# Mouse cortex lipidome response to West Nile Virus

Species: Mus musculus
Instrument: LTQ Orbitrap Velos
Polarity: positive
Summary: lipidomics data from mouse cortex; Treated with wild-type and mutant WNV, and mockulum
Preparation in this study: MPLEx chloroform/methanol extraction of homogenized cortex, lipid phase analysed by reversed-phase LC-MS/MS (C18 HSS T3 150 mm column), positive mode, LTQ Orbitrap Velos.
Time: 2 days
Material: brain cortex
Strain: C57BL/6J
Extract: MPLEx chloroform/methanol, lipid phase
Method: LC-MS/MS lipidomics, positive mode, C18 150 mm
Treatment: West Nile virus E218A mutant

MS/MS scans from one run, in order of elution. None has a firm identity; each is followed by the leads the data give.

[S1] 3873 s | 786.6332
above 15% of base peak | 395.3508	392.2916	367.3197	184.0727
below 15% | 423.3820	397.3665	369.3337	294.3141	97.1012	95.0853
A weak lead: PE O-40:2, C45H88NO7P, [M+H]+. Confidence 0.55.
Peaks:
  m/z 95.0853 C7H11+
  m/z 97.1012 C7H13+
  m/z 184.0727 C5H15NO4P+
  m/z 294.3141 C20H40N+
  m/z 367.3197 C23H43O3+
  m/z 369.3337 C23H45O3+
  m/z 392.2916 C20H43NO4P+
  m/z 395.3508 C25H47O3+
  m/z 397.3665 C25H49O3+
  m/z 423.3820 C27H51O3+

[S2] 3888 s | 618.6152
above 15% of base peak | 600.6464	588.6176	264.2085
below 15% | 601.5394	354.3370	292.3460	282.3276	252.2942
Best ion formula, uncertain: C41H80NO2+. Some main peaks are unassigned, so the spectrum may be mixed.

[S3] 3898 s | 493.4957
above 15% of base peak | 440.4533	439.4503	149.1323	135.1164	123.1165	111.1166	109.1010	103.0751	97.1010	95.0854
Formula candidates: C33H65O2+ (82% of fragment height). If C33H65O2+: assigned ions: 439.4503 C29H59O2+, 149.1323 C11H17+, 135.1164 C10H15+, 123.1165 C9H15+, 111.1166 C8H15+, 109.1010 C8H13+, 103.0751 C5H11O2+, 97.1010 C7H13+, 95.0854 C7H11+. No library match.

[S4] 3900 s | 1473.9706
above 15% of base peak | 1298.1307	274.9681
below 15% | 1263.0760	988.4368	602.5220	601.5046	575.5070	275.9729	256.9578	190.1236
A weak lead: CL 72:7, C81H144O17P2, [M+Na]+. A better scan would help confirm this. Confidence 0.54.
Peaks:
  m/z 256.9578 C3H8NaO8P2+
  m/z 274.9681 C3H10NaO9P2+

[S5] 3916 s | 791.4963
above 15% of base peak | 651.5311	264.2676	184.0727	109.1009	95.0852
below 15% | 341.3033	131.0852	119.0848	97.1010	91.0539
By mass alone: 131.0852 C10H11+, 119.0848 C9H11+, 109.1009 C8H13+, 97.1010 C7H13+, 95.0852 C7H11+, 91.0539 C7H7+. No confident formula. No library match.

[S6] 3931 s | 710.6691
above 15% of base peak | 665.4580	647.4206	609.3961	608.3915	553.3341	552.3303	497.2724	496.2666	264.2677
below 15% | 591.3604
No confident formula. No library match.

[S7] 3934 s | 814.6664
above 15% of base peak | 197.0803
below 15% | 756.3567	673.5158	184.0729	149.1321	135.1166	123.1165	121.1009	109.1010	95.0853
Likely ubiquinol-9, COc1c(O)c(C)c(CC=C(C)CCC=C(C)CCC=C(C)CCC=C(C)CCC=C(C)CCC=C(C)CCC=C(C)CCC=C(C)CCC=C(C)C)c(O)c1OC (C54H84O4, [M+NH4]+). Confidence 0.72.
Ranked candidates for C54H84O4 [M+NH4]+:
  ubiquinol-9, COc1c(O)c(C)c(CC=C(C)CCC=C(C)CCC=C(C)CCC=C(C)CCC=C(C)CCC=C(C)CCC=C(C)CCC=C(C)CCC=C(C)C)c(O)c1OC (72%)
  something else (28%)
Peaks:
  m/z 95.0853 C7H11+
  m/z 109.1010 C8H13+
  m/z 149.1321 C11H17+
  m/z 184.0729 C9H12O4+•
  m/z 197.0803 C10H13O4+ from *Cc1c(C)c(O)c(OC)c(OC)c1O
  m/z 673.5158 C45H69O4+ (loss of C9H19N)

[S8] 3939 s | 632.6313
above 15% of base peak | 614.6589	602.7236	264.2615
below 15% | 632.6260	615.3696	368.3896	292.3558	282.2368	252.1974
Best ion formula, uncertain: C42H82NO2+. A better scan would help confirm this. Some main peaks are unassigned, so the spectrum may be mixed.

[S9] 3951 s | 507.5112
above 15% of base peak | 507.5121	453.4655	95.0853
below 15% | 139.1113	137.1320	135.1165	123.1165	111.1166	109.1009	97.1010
Best ion formula, uncertain: C34H67O2+. Confidence 0.52.
Peaks:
  m/z 95.0853 C7H11+
  m/z 97.1010 C7H13+
  m/z 109.1009 C8H13+
  m/z 111.1166 C8H15+
  m/z 123.1165 C9H15+
  m/z 135.1165 C10H15+
  m/z 137.1320 C10H17+
  m/z 139.1113 C9H15O+
  m/z 453.4655 C30H61O2+ (loss of C4H6)
  m/z 507.5121 C34H67O2+ precursor

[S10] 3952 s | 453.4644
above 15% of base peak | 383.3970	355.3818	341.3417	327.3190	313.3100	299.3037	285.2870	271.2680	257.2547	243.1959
Ion formula C30H61O2+; adduct and structure open. Some main peaks are unassigned, so the spectrum may be mixed.

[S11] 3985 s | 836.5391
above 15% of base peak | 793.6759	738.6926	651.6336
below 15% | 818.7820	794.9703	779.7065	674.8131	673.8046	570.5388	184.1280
Ion formula C46H79NO10P+; adduct and structure open. A better scan would help confirm this.

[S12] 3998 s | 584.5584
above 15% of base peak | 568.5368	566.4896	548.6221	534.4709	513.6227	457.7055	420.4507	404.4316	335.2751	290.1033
Best ion formula, uncertain: C36H74NO4+. A better scan would help confirm this.

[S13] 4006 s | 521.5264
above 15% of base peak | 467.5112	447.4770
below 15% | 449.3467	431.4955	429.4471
Reads as inorganic or metal-containing ion. A better scan would help confirm this. Confidence 0.78.

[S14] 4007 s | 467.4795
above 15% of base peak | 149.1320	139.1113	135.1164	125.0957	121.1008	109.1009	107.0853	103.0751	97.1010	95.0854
Likely formula C31H62O2 ([M+H]+, ion C31H63O2+). Confidence 0.76.
Ranked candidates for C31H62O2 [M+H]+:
  Methyl triacontanoate, CCCCCCCCCCCCCCCCCCCCCCCCCCCCCC(=O)OC (12%)
  something else (88%)
Peaks:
  m/z 95.0854 C7H11+
  m/z 97.1010 C7H13+
  m/z 103.0751 C5H11O2+
  m/z 107.0853 C8H11+
  m/z 109.1009 C8H13+
  m/z 121.1008 C9H13+
  m/z 125.0957 C8H13O+
  m/z 135.1164 C10H15+
  m/z 139.1113 C9H15O+
  m/z 149.1320 C11H17+

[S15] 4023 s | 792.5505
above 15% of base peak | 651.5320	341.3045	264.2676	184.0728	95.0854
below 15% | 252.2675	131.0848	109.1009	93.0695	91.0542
Ion formula C45H79NO8P+; adduct and structure open. Confidence 1.00.
Peaks:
  m/z 91.0542 C7H7+
  m/z 93.0695 C7H9+
  m/z 95.0854 C7H11+
  m/z 109.1009 C8H13+
  m/z 131.0848 C10H11+
  m/z 184.0728 C5H15NO4P+
  m/z 252.2675 C17H34N+
  m/z 264.2676 C18H34N+
  m/z 341.3045 C21H41O3+

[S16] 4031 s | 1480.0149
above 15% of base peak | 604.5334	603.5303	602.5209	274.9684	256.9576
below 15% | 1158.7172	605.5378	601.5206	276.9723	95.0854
Best ion formula, uncertain: C81H150NaO17P2+. Likely class: Glycerophospholipids. A better scan would help confirm this. Confidence 0.80.
Peaks:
  m/z 95.0854 C7H11+
  m/z 256.9576 C3H8NaO8P2+
  m/z 274.9684 C3H10NaO9P2+

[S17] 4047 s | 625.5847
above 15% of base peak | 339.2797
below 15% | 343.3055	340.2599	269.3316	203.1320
Best ion formula, uncertain: C38H77N2O4+. A better scan would help confirm this.

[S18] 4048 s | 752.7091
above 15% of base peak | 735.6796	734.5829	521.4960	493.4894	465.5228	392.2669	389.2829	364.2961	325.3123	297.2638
Best ion formula, uncertain: C47H94NO5+.

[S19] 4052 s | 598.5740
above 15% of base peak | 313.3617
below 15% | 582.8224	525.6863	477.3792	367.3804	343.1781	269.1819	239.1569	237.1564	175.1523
Best ion formula, uncertain: C37H76NO4+. Some main peaks are unassigned, so the spectrum may be mixed.

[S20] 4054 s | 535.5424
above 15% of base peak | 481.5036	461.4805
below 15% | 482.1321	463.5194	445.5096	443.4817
Best ion formula, uncertain: C36H71O2+. Another ion of the same compound would help confirm this.

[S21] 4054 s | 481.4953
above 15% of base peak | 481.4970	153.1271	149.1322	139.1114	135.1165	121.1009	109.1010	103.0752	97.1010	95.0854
Tentatively Methyl hentriacontanoate, CCCCCCCCCCCCCCCCCCCCCCCCCCCCCCC(=O)OC or a related isomer (C32H64O2, [M+H]+). Confidence 0.51.
Ranked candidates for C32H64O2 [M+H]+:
  Methyl hentriacontanoate, CCCCCCCCCCCCCCCCCCCCCCCCCCCCCCC(=O)OC (21%)
  ethyl triacontanoate, CCCCCCCCCCCCCCCCCCCCCCCCCCCCCC(=O)OCC (5%)
  hexyl hexacosanoate, CCCCCCCCCCCCCCCCCCCCCCCCCC(=O)OCCCCCC (4%)
  something else (70%)
Peaks:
  m/z 95.0854 C7H11+
  m/z 97.1010 C7H13+
  m/z 103.0752 C5H11O2+
  m/z 109.1010 C8H13+
  m/z 121.1009 C9H13+
  m/z 135.1165 C10H15+
  m/z 139.1114 C9H15O+
  m/z 149.1322 C11H17+
  m/z 153.1271 C10H17O+
  m/z 481.4970 C32H65O2+ precursor

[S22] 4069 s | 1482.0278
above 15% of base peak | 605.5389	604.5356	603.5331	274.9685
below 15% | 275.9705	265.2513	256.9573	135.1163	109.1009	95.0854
Best ion formula, uncertain: C81H150NaO17P2+. The selected precursor is its M+2 isotope peak. Confidence 0.77.

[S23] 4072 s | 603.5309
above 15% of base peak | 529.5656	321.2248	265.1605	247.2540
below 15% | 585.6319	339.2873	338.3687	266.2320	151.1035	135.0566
Best ion formula, uncertain: C39H71O4+.

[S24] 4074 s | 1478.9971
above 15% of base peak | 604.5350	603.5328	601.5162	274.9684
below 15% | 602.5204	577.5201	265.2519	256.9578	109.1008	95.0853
By mass alone: 109.1008 C8H13+, 95.0853 C7H11+. No confident formula. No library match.

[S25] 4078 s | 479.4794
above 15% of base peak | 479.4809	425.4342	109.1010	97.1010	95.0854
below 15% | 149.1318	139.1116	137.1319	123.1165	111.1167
Best ion formula, uncertain: C32H63O2+. Confidence 0.58.
Peaks:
  m/z 95.0854 C7H11+
  m/z 97.1010 C7H13+
  m/z 109.1010 C8H13+
  m/z 111.1167 C8H15+
  m/z 123.1165 C9H15+
  m/z 137.1319 C10H17+
  m/z 139.1116 C9H15O+
  m/z 149.1318 C11H17+
  m/z 425.4342 C28H57O2+ (loss of C4H6)
  m/z 479.4809 C32H63O2+ precursor

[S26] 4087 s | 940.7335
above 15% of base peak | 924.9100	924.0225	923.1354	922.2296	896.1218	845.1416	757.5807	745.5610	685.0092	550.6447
Best ion formula, uncertain: C61H98NO6+.

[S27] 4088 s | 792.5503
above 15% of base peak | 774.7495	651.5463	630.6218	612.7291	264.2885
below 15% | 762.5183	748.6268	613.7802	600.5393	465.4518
Best ion formula, uncertain: C45H79NO8P+. Some main peaks are unassigned, so the spectrum may be mixed.

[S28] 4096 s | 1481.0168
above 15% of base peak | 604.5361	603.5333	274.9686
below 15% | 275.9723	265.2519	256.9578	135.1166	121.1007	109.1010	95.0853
A weak lead: CL 72:4, C81H150O17P2, [M+Na]+. The selected precursor is its M+1 isotope peak. Confidence 0.50.

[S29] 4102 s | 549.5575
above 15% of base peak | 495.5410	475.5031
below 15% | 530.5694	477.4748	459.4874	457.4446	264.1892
Best ion formula, uncertain: C37H73O2+. A better scan would help confirm this. Some main peaks are unassigned, so the spectrum may be mixed.

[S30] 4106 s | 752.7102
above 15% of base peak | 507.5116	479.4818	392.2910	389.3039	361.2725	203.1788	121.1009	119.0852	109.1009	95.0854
Best ion formula, uncertain: C47H94NO5+.
Peaks:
  m/z 95.0854 C7H11+
  m/z 109.1009 C8H13+
  m/z 119.0852 C9H11+
  m/z 121.1009 C9H13+
  m/z 203.1788 C15H23+
  m/z 361.2725 C23H37O3+
  m/z 389.3039 C25H41O3+
  m/z 479.4818 C32H63O2+
  m/z 507.5116 C34H67O2+

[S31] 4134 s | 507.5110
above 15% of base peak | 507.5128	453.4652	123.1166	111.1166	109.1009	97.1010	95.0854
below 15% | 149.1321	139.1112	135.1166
Best ion formula, uncertain: C34H67O2+. Confidence 0.52.
Peaks:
  m/z 95.0854 C7H11+
  m/z 97.1010 C7H13+
  m/z 109.1009 C8H13+
  m/z 111.1166 C8H15+
  m/z 123.1166 C9H15+
  m/z 135.1166 C10H15+
  m/z 139.1112 C9H15O+
  m/z 149.1321 C11H17+
  m/z 453.4652 C30H61O2+ (loss of C4H6)
  m/z 507.5128 C34H67O2+ precursor

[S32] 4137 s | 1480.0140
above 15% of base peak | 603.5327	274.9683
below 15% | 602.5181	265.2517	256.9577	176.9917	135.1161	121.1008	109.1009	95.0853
Likely formula C81H150O17P2 ([M+Na]+, ion C81H150NaO17P2+). Confidence 0.74.
Peaks:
  m/z 95.0853 C7H11+
  m/z 135.1161 C10H15+
  m/z 176.9917 C3H7NaO5P+
  m/z 256.9577 C3H8NaO8P2+
  m/z 265.2517 C18H33O+
  m/z 274.9683 C3H10NaO9P2+

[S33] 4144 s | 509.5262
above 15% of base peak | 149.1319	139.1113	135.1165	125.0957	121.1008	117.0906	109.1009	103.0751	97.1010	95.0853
Tentatively Methyl Tritriacontanoate, CCCCCCCCCCCCCCCCCCCCCCCCCCCCCCCCC(=O)OC or a related isomer (C34H68O2, [M+H]+). Confidence 0.51.
Ranked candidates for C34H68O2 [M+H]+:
  Methyl Tritriacontanoate, CCCCCCCCCCCCCCCCCCCCCCCCCCCCCCCCC(=O)OC (14%)
  decyl tetracosanoate, CCCCCCCCCCCCCCCCCCCCCCCC(=O)OCCCCCCCCCC (8%)
  octyl hexacosanoate, CCCCCCCCCCCCCCCCCCCCCCCCCC(=O)OCCCCCCCC (6%)
  something else (72%)
Peaks:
  m/z 95.0853 C7H11+
  m/z 97.1010 C7H13+
  m/z 103.0751 C5H11O2+
  m/z 109.1009 C8H13+
  m/z 117.0906 C6H13O2+
  m/z 121.1008 C9H13+
  m/z 125.0957 C8H13O+
  m/z 135.1165 C10H15+
  m/z 139.1113 C9H15O+
  m/z 149.1319 C11H17+

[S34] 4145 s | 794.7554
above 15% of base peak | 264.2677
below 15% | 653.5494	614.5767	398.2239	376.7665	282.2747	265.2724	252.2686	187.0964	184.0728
Best ion formula, uncertain: C50H100NO5+. A better scan would help confirm this. Confidence 0.70.
Peaks:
  m/z 184.0728 C9H12O4+•
  m/z 187.0964 C9H15O4+
  m/z 252.2686 C17H34N+
  m/z 264.2677 C18H34N+
